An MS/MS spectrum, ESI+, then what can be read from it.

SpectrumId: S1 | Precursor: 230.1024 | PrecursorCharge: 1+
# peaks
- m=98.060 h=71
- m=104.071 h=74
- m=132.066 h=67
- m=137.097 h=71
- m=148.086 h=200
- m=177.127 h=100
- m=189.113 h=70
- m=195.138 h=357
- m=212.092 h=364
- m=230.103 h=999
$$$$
The ion is C10H16NO5+. A better scan would help confirm this. RT = 2.8 min

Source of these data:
Instrument: Q Exactive
Study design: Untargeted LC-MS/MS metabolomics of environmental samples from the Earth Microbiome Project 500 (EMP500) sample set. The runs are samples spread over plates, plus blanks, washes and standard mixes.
Run type: blank
Method: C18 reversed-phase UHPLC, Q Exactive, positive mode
Title: EMP 500 Metabolomics
